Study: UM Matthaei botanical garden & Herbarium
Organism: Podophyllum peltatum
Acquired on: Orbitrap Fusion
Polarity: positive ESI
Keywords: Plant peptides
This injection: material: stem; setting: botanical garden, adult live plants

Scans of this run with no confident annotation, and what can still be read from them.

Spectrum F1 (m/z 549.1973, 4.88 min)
strong (>30%): 219.0653 [C12H11O4+] 175.0755 [C11H11O2+]
medium (5-30%): 233.0811 [C13H13O4+] 161.0600 [C10H9O2+] 351.0868 169.0861 [C9H13O3+] 351.1214 [C21H19O5+ (loss of C6H14O7)] 85.0292 [C4H5O2+]
weak (<5%): 369.1342 [C21H21O6+ (loss of C6H12O6)] 369.0954
Likely formula C27H32O12 ([M+H]+, ion C27H33O12+).

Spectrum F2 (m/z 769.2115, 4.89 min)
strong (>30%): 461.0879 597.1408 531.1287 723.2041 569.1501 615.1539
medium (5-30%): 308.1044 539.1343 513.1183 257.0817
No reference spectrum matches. No formula scored well. Neutral losses: CH2O2 to 723.2041.

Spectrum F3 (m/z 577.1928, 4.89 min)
strong (>30%): 247.0603 [C13H11O5+]
medium (5-30%): 415.1459 203.0704 [C12H11O3+] 397.1300 [C22H21O7+ (loss of C6H12O6)] 189.0541 [C11H9O3+] 577.1922 [C28H33O13+ (precursor)] 415.0992 173.0598 [C11H9O2+] 385.1284 [C21H21O7+ (loss of C7H12O6)] 145.0647 [C10H9O+]
Likely beta-Peltatin-5-o-glucopyranoside, COc1cc(C2c3cc4c(c(OC5OC(CO)C(O)C(O)C5O)c3CC3COC(=O)C32)OCO4)cc(OC)c1OC or a close isomer (C28H32O13, [M+H]+).
Structure candidates for C28H32O13 [M+H]+, most likely first: beta-Peltatin-5-o-glucopyranoside, COc1cc(C2c3cc4c(c(OC5OC(CO)C(O)C(O)C5O)c3CC3COC(=O)C32)OCO4)cc(OC)c1OC: 0.47 | Podophyllotoxin, glucoside, COc1cc(C2c3cc4c(cc3C(OC3OC(CO)C(O)C(O)C3O)C3COC(=O)C23)OCO4)cc(OC)c1OC: 0.05 | not listed: 0.48

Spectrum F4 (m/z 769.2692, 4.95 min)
strong (>30%): 769.2680 [C37H46NaO16+ (precursor)]
medium (5-30%): 607.2131 [C31H36NaO11+ (loss of C6H10O5)] 461.0885 [C16H22NaO14+] 365.1203 [C16H22NaO8+] 410.1328 [C21H23NaO7+•] 569.1471 [C23H30NaO15+] 738.2323 351.1071 152.0981
weak (<5%): 185.0608 [C12H9O2+]
Likely formula C37H46O16 ([M+Na]+, ion C37H46NaO16+). Class: Lignan glycosides. A better scan would help confirm this.

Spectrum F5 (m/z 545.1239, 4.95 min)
strong (>30%): 442.0959 [C23H24NO2S3+ (loss of C3H5NO3)] 391.0598 [C18H19N2O2S3+ (loss of C8H10O3)] 290.0478 [C14H12NO4S+] 260.0377 [C13H10NO3S+]
medium (5-30%): 424.0853 [C23H22NOS3+ (loss of C3H7NO4)] 545.1237 [C26H29N2O5S3+ (precursor)] 244.0434 [C13H10NO2S+] 383.1134 527.1139 [C26H27N2O4S3+ (loss of H2O)] 329.0608 [C16H13N2O4S+]
Best ion formula, uncertain: C26H29N2O5S3+.
Structure candidates for C26H28N2O5S3 [M+H]+, most likely first: COc1ccc(C2c3sc(=S)[nH]c3SC3C4CC(C5C(=O)N(CCCCCC(=O)O)C(=O)C45)C23)cc1: 0.12 | not listed: 0.88

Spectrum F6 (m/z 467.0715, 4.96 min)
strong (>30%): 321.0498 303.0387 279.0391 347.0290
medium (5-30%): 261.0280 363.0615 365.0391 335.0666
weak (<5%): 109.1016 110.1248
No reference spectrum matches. Ranked ion formulas (unconfirmed): C18H21NaO11P+ (score 0.39, explains 84%); C13H25O14P2+ (score 0.28, explains 84%); C22H15N2O10+ (score 0.11, explains 84%).

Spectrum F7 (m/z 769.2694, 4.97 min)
strong (>30%): 769.2683 [C37H46NaO16+ (precursor)]
medium (5-30%): 607.2177 410.1346 461.0858 [C23H18NaO9+] 365.1201 [C16H22NaO8+] 351.1052 [C15H20NaO8+] 723.2109 597.1400 334.9422
weak (<5%): 757.4239
Likely formula C37H46O16 ([M+Na]+, ion C37H46NaO16+). A better scan would help confirm this.

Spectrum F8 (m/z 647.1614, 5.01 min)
strong (>30%): 351.0864 [C20H15O6+] 337.1072 [C20H17O5+] 381.0970 [C21H17O7+]
medium (5-30%): 363.0863 [C21H15O6+] 319.0603 [C19H11O5+] 305.0810 [C19H13O4+] 307.0968 [C19H15O4+]
weak (<5%): 349.0710 [C20H13O6+] 322.0839 339.1226
Likely formula C30H30O16 ([M+H]+, ion C30H31O16+).
Structure candidates for C30H30O16 [M+H]+, most likely first: COc1cc2c(OC3OC(COC(=O)CC(=O)O)C(O)C(O)C3O)c(CO)c(C(=O)O)c(-c3ccc4c(c3)OCO4)c2cc1OC (in silico): 0.10 | not listed: 0.90

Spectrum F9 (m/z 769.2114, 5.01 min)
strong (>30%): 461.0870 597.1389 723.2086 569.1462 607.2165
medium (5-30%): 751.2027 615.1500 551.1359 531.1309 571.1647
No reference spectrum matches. No formula scored well. Neutral losses: H2O to 751.2027, CH2O2 to 723.2086.

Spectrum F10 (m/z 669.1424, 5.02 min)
strong (>30%): 403.0793 [C21H16NaO7+] 625.1534 [C29H30NaO14+ (loss of CO2)]
medium (5-30%): 669.1389 [C30H30NaO16+ (precursor)] 289.0528 [C9H14NaO9+] 583.1467 [C29H27O13+ (loss of CH3NaO3)]
weak (<5%): 337.1068 121.0287
Likely formula C30H30O16 ([M+Na]+, ion C30H30NaO16+). This ion alone may not settle the call.

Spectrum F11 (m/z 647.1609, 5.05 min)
strong (>30%): 351.0863 [C20H15O6+] 337.1071 [C20H17O5+] 381.0968 [C21H17O7+]
medium (5-30%): 319.0611 [C19H11O5+] 363.0865 [C21H15O6+] 305.0808 [C19H13O4+] 307.0962 [C19H15O4+] 349.0708 [C20H13O6+]
weak (<5%): 299.0908 [C17H15O5+] 333.0759
Likely formula C30H30O16 ([M+H]+, ion C30H31O16+).
Structure candidates for C30H30O16 [M+H]+, most likely first: COc1cc2c(OC3OC(COC(=O)CC(=O)O)C(O)C(O)C3O)c(CO)c(C(=O)O)c(-c3ccc4c(c3)OCO4)c2cc1OC (in silico): 0.10 | not listed: 0.90

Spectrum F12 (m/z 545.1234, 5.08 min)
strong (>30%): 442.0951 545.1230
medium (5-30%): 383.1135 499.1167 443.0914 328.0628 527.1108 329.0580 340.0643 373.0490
Best ion formula, uncertain: C24H26NaO13+. A better scan would help confirm this.

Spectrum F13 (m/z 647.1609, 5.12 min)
strong (>30%): 351.0864 [C20H15O6+]
medium (5-30%): 337.1072 [C20H17O5+] 319.0605 [C19H11O5+] 381.0973 [C21H17O7+] 363.0864 [C21H15O6+] 307.0966 [C19H15O4+] 299.0919 [C17H15O5+] 305.0806 [C19H13O4+]
weak (<5%): 333.0747 [C20H13O5+] 399.1068 [C21H19O8+]
Likely formula C30H30O16 ([M+H]+, ion C30H31O16+).
Structure candidates for C30H30O16 [M+H]+, most likely first: COc1cc2c(OC3OC(COC(=O)CC(=O)O)C(O)C(O)C3O)c(CO)c(C(=O)O)c(-c3ccc4c(c3)OCO4)c2cc1OC (in silico): 0.10 | not listed: 0.90

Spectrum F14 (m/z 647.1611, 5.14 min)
strong (>30%): 351.0863 [C20H15O6+]
medium (5-30%): 337.1068 [C20H17O5+] 381.0971 [C21H17O7+] 319.0598 [C19H11O5+] 363.0856 [C21H15O6+] 307.0964 [C19H15O4+] 299.0916 [C17H15O5+]
weak (<5%): 305.0812 [C19H13O4+] 399.1070 [C21H19O8+] 279.1016
Likely formula C30H30O16 ([M+H]+, ion C30H31O16+).
Structure candidates for C30H30O16 [M+H]+, most likely first: COc1cc2c(OC3OC(COC(=O)CC(=O)O)C(O)C(O)C3O)c(CO)c(C(=O)O)c(-c3ccc4c(c3)OCO4)c2cc1OC (in silico): 0.10 | not listed: 0.90

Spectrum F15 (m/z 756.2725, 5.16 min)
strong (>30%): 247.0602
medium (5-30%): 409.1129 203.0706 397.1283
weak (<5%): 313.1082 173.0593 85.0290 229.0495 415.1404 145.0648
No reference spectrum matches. Ranked ion formulas (unconfirmed): C34H46NO18+ (score 0.66, explains 100%). Top candidate: [M+NH4]+ of C34H42O18. Under C34H46NO18+: assigned ions: 409.1129 C19H21O10+, 397.1283 C22H21O7+, 247.0602 C13H11O5+, 203.0706 C12H11O3+.
